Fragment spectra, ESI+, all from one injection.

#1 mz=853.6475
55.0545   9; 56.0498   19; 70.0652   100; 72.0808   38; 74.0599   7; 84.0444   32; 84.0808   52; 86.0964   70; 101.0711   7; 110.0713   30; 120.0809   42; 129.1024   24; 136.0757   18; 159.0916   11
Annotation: Fragments with one fitting formula: 159.0916 C10H11N2+, 136.0757 C8H10NO+, 110.0713 C5H8N3+, 101.0711 C4H9N2O+, 86.0964 C5H12N+, 84.0808 C5H10N+, 84.0444 C4H6NO+, 74.0599 C3H8NO+, 72.0808 C4H10N+, 70.0652 C4H8N+, 56.0498 C3H6N+, 55.0545 C4H7+. Commonly read as 136.0757 (tyrosine immonium), 110.0713 (histidine immonium), 86.0964 (leucine or isoleucine immonium), though other structures fit. It comes off at 316 s.

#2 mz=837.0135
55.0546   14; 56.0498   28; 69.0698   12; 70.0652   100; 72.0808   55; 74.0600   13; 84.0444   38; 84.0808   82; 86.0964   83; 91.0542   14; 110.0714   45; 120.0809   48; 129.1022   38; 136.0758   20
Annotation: Fragments with one fitting formula: 136.0758 C8H10NO+, 110.0714 C5H8N3+, 91.0542 C7H7+, 86.0964 C5H12N+, 84.0808 C5H10N+, 84.0444 C4H6NO+, 74.0600 C3H8NO+, 72.0808 C4H10N+, 70.0652 C4H8N+, 69.0698 C5H9+, 56.0498 C3H6N+, 55.0546 C4H7+. Commonly read as 136.0758 (tyrosine immonium), 110.0714 (histidine immonium), 86.0964 (leucine or isoleucine immonium), though other structures fit. It comes off at 316 s.

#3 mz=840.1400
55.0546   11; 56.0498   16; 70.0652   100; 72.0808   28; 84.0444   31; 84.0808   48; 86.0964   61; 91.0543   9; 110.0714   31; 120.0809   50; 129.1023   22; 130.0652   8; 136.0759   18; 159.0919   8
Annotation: Fragments with one fitting formula: 159.0919 C10H11N2+, 136.0759 C8H10NO+, 130.0652 C9H8N+, 110.0714 C5H8N3+, 91.0543 C7H7+, 86.0964 C5H12N+, 84.0808 C5H10N+, 84.0444 C4H6NO+, 72.0808 C4H10N+, 70.0652 C4H8N+, 56.0498 C3H6N+, 55.0546 C4H7+. Commonly read as 136.0759 (tyrosine immonium), 110.0714 (histidine immonium), 86.0964 (leucine or isoleucine immonium), though other structures fit. It comes off at 316 s.

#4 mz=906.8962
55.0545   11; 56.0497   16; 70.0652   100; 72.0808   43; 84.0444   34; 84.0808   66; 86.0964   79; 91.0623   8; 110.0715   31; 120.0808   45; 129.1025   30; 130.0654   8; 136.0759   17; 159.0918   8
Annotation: Fragments with one fitting formula: 159.0918 C10H11N2+, 136.0759 C8H10NO+, 130.0654 C9H8N+, 110.0715 C5H8N3+, 86.0964 C5H12N+, 84.0808 C5H10N+, 84.0444 C4H6NO+, 72.0808 C4H10N+, 70.0652 C4H8N+, 56.0497 C3H6N+, 55.0545 C4H7+. Commonly read as 136.0759 (tyrosine immonium), 110.0715 (histidine immonium), 86.0964 (leucine or isoleucine immonium), though other structures fit. It comes off at 317 s.

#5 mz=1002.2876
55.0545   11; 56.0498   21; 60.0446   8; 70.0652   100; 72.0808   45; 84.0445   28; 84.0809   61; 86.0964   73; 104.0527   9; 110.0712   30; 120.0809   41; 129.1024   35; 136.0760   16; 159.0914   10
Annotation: Fragments with one fitting formula: 159.0914 C10H11N2+, 136.0760 C8H10NO+, 110.0712 C5H8N3+, 86.0964 C5H12N+, 84.0809 C5H10N+, 84.0445 C4H6NO+, 72.0808 C4H10N+, 70.0652 C4H8N+, 60.0446 C2H6NO+, 56.0498 C3H6N+, 55.0545 C4H7+. Commonly read as 136.0760 (tyrosine immonium), 110.0712 (histidine immonium), 86.0964 (leucine or isoleucine immonium), though other structures fit. It comes off at 318 s.

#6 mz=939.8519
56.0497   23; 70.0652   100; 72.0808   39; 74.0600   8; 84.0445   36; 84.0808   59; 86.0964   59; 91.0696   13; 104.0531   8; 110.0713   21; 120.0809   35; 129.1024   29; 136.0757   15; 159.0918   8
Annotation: Fragments with one fitting formula: 159.0918 C10H11N2+, 136.0757 C8H10NO+, 110.0713 C5H8N3+, 86.0964 C5H12N+, 84.0808 C5H10N+, 84.0445 C4H6NO+, 74.0600 C3H8NO+, 72.0808 C4H10N+, 70.0652 C4H8N+, 56.0497 C3H6N+. Commonly read as 136.0757 (tyrosine immonium), 110.0713 (histidine immonium), 86.0964 (leucine or isoleucine immonium), though other structures fit. It comes off at 318 s.

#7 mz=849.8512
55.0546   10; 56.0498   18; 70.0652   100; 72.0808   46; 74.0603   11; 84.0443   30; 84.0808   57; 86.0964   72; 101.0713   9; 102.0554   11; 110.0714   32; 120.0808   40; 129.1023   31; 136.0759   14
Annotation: Fragments with one fitting formula: 136.0759 C8H10NO+, 110.0714 C5H8N3+, 102.0554 C4H8NO2+, 101.0713 C4H9N2O+, 86.0964 C5H12N+, 84.0808 C5H10N+, 84.0443 C4H6NO+, 74.0603 C3H8NO+, 72.0808 C4H10N+, 70.0652 C4H8N+, 56.0498 C3H6N+, 55.0546 C4H7+. Commonly read as 110.0714 (histidine immonium), 86.0964 (leucine or isoleucine immonium), 84.0808 (lysine or pipecolate immonium), though other structures fit. It comes off at 318 s.

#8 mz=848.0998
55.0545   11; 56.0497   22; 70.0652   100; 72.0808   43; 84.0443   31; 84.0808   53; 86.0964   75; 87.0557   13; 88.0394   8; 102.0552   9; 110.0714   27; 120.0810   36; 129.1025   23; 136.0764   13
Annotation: Fragments with one fitting formula: 136.0764 C8H10NO+, 110.0714 C5H8N3+, 102.0552 C4H8NO2+, 88.0394 C3H6NO2+, 87.0557 C3H7N2O+, 86.0964 C5H12N+, 84.0808 C5H10N+, 84.0443 C4H6NO+, 72.0808 C4H10N+, 70.0652 C4H8N+, 56.0497 C3H6N+, 55.0545 C4H7+. Commonly read as 110.0714 (histidine immonium), 86.0964 (leucine or isoleucine immonium), 84.0808 (lysine or pipecolate immonium), though other structures fit. It comes off at 318 s.

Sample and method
Source: Mus musculus
Acquired on: Q Exactive
Extract: 70% methanol
Material: liver
Data set: BAAT knockout mouse metabolome
Keywords: Mouse, bile acid, BAAT
Accession: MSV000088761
